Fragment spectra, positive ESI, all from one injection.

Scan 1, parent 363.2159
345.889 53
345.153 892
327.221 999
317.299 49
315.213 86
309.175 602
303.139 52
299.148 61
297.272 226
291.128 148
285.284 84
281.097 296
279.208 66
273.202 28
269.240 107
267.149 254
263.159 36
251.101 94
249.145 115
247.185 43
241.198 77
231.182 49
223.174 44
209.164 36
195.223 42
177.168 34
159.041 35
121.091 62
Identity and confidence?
The ion is C21H31O5+. A better scan would help confirm this. Much of the strong signal is not assigned to this ion. Retention time: 3.0 min.

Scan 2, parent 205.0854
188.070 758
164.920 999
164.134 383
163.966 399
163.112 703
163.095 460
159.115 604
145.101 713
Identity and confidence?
Best ion formula, uncertain: C12H13O3+. A better scan would help confirm this. Retention time: 3.1 min.

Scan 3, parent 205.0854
188.069 202
187.155 270
177.155 106
165.125 18
163.997 92
163.040 106
161.103 29
159.037 79
151.160 20
149.022 999 C8H5O3+ (C4H8 lost)
147.058 47
145.047 303
144.013 11
143.187 15
135.126 36
131.095 44
130.168 34
123.145 33
109.143 26
95.028 53
83.082 14
57.024 16
Annotation?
Best ion formula, uncertain: C12H13O3+. A better scan would help confirm this. Retention time: 3.1 min.

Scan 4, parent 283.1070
283.107 865 precursor
268.084 18
266.081 10
255.112 298 C15H15N2O2+ (CO lost)
251.181 15
250.177 45
241.097 999 C14H13N2O2+ (C2H2O lost)
240.089 72
238.086 15
237.102 10
229.097 70 C13H13N2O2+ (C3H2O lost)
227.118 42 C14H15N2O+ (C2O2 lost)
226.073 113 C13H10N2O2+•
213.102 40
212.106 14
210.091 14
Identity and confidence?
Best ion formula, uncertain: C16H15N2O3+. A better scan would help confirm this. Retention time: 3.1 min.

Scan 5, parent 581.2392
581.235 671 precursor
563.227 88 C33H31N4O5+ (H2O lost)
537.249 264 C32H33N4O4+ (CO2 lost)
535.224 23
527.228 24
522.225 243
521.217 67 C31H29N4O4+ (C2H4O2 lost)
519.238 26
508.211 82 C32H30NO5+ (CH3N3O lost)
507.199 27
477.228 30
464.219 22
463.212 175
446.170 50 C25H24N3O5+
430.175 264 C25H24N3O4+
402.182 88
299.138 185 C17H19N2O3+
297.122 310 C17H17N2O3+
295.107 755 C17H15N2O3+
283.107 999 C16H15N2O3+
267.111 22
258.112 21
255.112 33
253.097 888 C15H13N2O2+
251.117 45 C16H15N2O+
241.097 256 C14H13N2O2+
229.095 38
225.102 22
Which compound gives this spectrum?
Ion C33H33N4O6+, likely [M+H]+ of C33H32N4O6; structure open. Class: Tetrapyrroles and derivatives. Retention time: 3.1 min.
Candidates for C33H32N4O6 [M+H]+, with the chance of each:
  C#CC1=C(C)C(=O)NC1=Cc1[nH]c(C=C2N=C(C=C3NC(=O)C(C=C)=C3C)C(C)=C2CCC(=O)O)c(CCC(=O)O)c1C (in silico): 0.07
  C=CC1=C(C)C(=Cc2[nH]c(C=C3NC(=O)C(C=CC(=O)O)=C3C)c(C)c2C=C)N=C1C=C1NC(=O)C(CCC(=O)O)=C1C (in silico): 0.03
  none of these: 0.90

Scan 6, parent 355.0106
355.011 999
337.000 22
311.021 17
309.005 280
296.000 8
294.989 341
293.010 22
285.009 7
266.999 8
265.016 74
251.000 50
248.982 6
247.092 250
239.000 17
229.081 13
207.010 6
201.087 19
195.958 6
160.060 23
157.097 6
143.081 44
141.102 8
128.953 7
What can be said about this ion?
Precursor loses CH2O2 to 309.005, C2H4O2 to 294.989. By mass alone: 143.081 C6H11N2O2+. Retention time: 3.2 min.

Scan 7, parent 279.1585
261.147 27
149.023 999 C8H5O3+
123.116 19
95.085 42 C7H11+
Best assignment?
[M+H]+ of C16H22O4; a weak lead is Dibutyl phthalate, CCCCOC(=O)c1ccccc1C(=O)OCCCC or something close to it. Retention time: 3.2 min.
Candidates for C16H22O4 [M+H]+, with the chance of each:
  Dibutyl phthalate, CCCCOC(=O)c1ccccc1C(=O)OCCCC: 0.52
  Diisobutyl phthalate, CC(C)COC(=O)c1ccccc1C(=O)OCC(C)C: 0.07
  MEHP, CCCCC(CC)COC(=O)c1ccccc1C(=O)O: 0.05
  none of these: 0.36

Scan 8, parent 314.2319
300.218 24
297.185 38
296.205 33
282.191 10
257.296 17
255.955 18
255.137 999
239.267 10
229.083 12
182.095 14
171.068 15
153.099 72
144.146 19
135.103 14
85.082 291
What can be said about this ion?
Best ion formula, uncertain: C17H32NO4+. A better scan would help confirm this. Much of the strong signal is not assigned to this ion. Retention time: 3.2 min.

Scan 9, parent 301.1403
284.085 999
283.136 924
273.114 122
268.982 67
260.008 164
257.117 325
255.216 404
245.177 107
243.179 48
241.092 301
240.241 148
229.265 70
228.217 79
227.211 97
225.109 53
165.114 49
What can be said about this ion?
The ion is C16H22NaO4+. This ion alone may not settle the call. Retention time: 3.2 min.

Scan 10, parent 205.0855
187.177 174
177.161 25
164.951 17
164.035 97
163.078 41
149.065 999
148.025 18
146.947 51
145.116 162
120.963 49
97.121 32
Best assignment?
Best ion formula, uncertain: C12H13O3+. A better scan would help confirm this. Much of the strong signal is not assigned to this ion. Retention time: 3.3 min.

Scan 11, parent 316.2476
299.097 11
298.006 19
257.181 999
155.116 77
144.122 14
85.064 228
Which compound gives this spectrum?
Best ion formula, uncertain: C17H34NO4+. A better scan would help confirm this. Much of the strong signal is not assigned to this ion. Retention time: 3.3 min.

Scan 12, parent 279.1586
194.939 18
149.023 999 C8H5O3+
118.128 19
95.085 34
92.994 16
What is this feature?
Ion C16H23O4+, likely [M+H]+ of C16H22O4; structure open. Retention time: 3.4 min.
Candidates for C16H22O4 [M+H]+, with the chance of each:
  Dibutyl phthalate, CCCCOC(=O)c1ccccc1C(=O)OCCCC: 0.30
  Diisobutyl phthalate, CC(C)COC(=O)c1ccccc1C(=O)OCC(C)C: 0.11
  MEHP, CCCCC(CC)COC(=O)c1ccccc1C(=O)O: 0.07
  Octyl hydrogen phthalate, CCCCCCCCOC(=O)c1ccccc1C(=O)O: 0.05
  none of these: 0.47

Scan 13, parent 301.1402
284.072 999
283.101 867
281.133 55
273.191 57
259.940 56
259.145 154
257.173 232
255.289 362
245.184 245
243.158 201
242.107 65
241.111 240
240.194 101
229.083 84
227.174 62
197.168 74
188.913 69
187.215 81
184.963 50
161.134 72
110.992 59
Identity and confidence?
The ion is C16H22NaO4+. This ion alone may not settle the call. Retention time: 3.4 min.

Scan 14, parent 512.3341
512.333 250 precursor
494.323 77 C24H49NO7P+ (H2O lost)
311.258 14
258.110 16
184.073 999 C5H15NO4P+
104.107 253 C5H14NO+
What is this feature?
A weak lead: LPC 16:0;O, C24H50NO8P, [M+H]+. Retention time: 3.5 min.

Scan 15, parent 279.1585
201.044 38
171.112 16
157.814 15
149.023 999 C8H5O3+
128.956 18
95.085 22
95.030 17
Identity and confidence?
Ion C16H23O4+, likely [M+H]+ of C16H22O4; structure open. Retention time: 3.5 min.
Candidates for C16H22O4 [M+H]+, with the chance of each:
  Dibutyl phthalate, CCCCOC(=O)c1ccccc1C(=O)OCCCC: 0.30
  Diisobutyl phthalate, CC(C)COC(=O)c1ccccc1C(=O)OCC(C)C: 0.11
  MEHP, CCCCC(CC)COC(=O)c1ccccc1C(=O)O: 0.07
  Octyl hydrogen phthalate, CCCCCCCCOC(=O)c1ccccc1C(=O)O: 0.05
  none of these: 0.47

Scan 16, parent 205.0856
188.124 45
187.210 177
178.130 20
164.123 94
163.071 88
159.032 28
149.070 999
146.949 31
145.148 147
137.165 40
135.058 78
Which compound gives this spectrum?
Best ion formula, uncertain: C12H13O3+. A better scan would help confirm this. Much of the strong signal is not assigned to this ion. Retention time: 3.8 min.

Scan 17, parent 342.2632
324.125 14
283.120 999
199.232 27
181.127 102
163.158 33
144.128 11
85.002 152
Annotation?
Best ion formula, uncertain: C19H36NO4+. A better scan would help confirm this. Much of the strong signal is not assigned to this ion. Retention time: 3.8 min.

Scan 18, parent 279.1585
261.220 39
256.742 17
248.310 16
192.883 15
186.909 21
185.110 17
151.165 14
149.023 999 C8H5O3+
137.132 25
135.118 16
135.056 17
123.117 32
109.100 44 C8H13+
95.085 57 C7H11+
What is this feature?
[M+H]+ of C16H22O4; a weak lead is Dibutyl phthalate, CCCCOC(=O)c1ccccc1C(=O)OCCCC or something close to it. Retention time: 3.9 min.
Candidates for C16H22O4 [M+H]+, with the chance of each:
  Dibutyl phthalate, CCCCOC(=O)c1ccccc1C(=O)OCCCC: 0.51
  Diisobutyl phthalate, CC(C)COC(=O)c1ccccc1C(=O)OCC(C)C: 0.07
  MEHP, CCCCC(CC)COC(=O)c1ccccc1C(=O)O: 0.05
  none of these: 0.37

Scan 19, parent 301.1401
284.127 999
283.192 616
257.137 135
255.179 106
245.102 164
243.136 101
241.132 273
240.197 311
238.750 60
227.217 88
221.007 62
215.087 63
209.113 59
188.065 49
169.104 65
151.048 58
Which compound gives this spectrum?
Best ion formula, uncertain: C16H22NaO4+. A better scan would help confirm this. Retention time: 3.9 min.

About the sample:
Species: Homo sapiens
Instrument: LTQ Velos ETD
Material: blood plasma
Method: LC-MS/MS lipidomics positive mode
Clinical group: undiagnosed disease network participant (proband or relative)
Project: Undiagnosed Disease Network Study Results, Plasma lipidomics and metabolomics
